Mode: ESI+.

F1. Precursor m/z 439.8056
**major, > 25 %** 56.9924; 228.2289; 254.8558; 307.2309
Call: Likely inorganic or metal-containing ion. This scan alone may not settle the call. Estimated probability 0.78. Retention time: 25.4 min. Energy setting: 21.

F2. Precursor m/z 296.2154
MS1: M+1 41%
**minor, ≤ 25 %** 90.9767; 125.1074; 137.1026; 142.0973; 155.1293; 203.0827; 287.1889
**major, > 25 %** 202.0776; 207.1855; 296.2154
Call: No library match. Formula: undetermined. Retention time: 25.6 min. Energy setting: 21.

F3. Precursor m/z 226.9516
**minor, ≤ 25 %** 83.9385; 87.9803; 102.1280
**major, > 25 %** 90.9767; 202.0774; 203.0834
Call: Likely salt cluster ion: C3HO4F3Na3+. Estimated probability 0.97. The spectrum may be mixed. Retention time: 25.2 min. Energy setting: 21.

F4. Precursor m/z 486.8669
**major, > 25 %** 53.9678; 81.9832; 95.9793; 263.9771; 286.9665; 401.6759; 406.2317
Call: Likely inorganic or metal-containing ion. Estimated probability 0.65. Retention time: 25.5 min. Energy setting: 21.

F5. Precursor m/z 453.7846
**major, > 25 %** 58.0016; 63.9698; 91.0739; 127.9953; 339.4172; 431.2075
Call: Likely inorganic or metal-containing ion. This scan alone may not settle the call. Estimated probability 0.78. Retention time: 25.4 min. Energy setting: 21.

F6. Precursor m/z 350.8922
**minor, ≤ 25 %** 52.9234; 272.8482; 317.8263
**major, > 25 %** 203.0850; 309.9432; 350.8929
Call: Likely inorganic or metal-containing ion. Estimated probability 0.65. The spectrum may be mixed. Retention time: 25.1 min. Energy setting: 21.

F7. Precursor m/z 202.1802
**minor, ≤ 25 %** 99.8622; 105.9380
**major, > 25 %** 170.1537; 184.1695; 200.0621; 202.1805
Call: Likely formula C11H23NO2 ([M+H]+, ion C11H24NO2+). Estimated probability 0.71. Retention time: 25.0 min. Energy setting: 21.
Peak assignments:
- 170.1537 C10H20NO+ (CH4O lost)
- 184.1695 C11H22NO+ (H2O lost)
- 202.1805 C11H24NO2+ (precursor)
Ranked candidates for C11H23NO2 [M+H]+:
- 33% 11-aminoundecanoicacid, NCCCCCCCCCCC(=O)O
- 67% something else

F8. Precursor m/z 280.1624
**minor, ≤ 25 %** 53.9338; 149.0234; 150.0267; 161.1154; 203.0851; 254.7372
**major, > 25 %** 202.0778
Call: Ion formula C16H23O4+; adduct and structure open. What was isolated is the M+1 isotope of that ion. Retention time: 25.4 min. Energy setting: 21.

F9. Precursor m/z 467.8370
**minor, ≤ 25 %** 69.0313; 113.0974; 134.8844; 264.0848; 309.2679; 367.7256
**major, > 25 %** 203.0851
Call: Likely inorganic or metal-containing ion. This scan alone may not settle the call. Estimated probability 0.78. Retention time: 25.1 min. Energy setting: 21.

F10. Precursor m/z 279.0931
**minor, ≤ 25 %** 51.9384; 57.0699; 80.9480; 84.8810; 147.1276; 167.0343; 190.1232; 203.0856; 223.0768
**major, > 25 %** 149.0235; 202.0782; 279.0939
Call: Best ion formula, uncertain: C18H16OP+. The call may need more than this one scan. The spectrum may be mixed. Retention time: 25.6 min. Energy setting: 21.

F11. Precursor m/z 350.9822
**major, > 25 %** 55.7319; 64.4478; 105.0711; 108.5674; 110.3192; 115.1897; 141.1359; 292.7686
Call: Likely inorganic or metal-containing ion. This scan alone may not settle the call. Estimated probability 0.78. Retention time: 25.5 min. Energy setting: 21.

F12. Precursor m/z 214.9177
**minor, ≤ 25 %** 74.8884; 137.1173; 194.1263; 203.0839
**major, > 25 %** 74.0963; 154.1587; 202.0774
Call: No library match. Formula: undetermined. Retention time: 25.4 min. Energy setting: 21.

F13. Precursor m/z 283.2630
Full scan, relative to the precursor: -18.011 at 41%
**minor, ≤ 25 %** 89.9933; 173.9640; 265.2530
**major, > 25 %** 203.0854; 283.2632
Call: Best ion formula, uncertain: C18H35O2+. Much of the strong signal is not assigned to this ion. Retention time: 25.5 min. Energy setting: 21.

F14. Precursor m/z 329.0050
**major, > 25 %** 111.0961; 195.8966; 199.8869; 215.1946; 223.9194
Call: Likely inorganic or metal-containing ion. Estimated probability 0.65. Retention time: 25.0 min. Energy setting: 21.

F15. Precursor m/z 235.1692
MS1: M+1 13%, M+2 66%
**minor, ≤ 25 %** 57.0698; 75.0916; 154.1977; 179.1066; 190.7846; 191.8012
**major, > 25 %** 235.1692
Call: Best ion formula, uncertain: C15H23O2+. Retention time: 25.3 min. Energy setting: 21.

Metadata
Species: Homo sapiens; human cytomegalovirus
Acquired on: Thermo Orbitrap Exploris 240
Sample metadata: treatment: HCMV infection with phosphonoacetic acid; time: 72 hours post infection; strain: primary human foreskin fibroblasts (HFF); material: cultured primary fibroblast cells; method: positive mode, reversed phase C18; dose: 100 ug/mL
Dataset: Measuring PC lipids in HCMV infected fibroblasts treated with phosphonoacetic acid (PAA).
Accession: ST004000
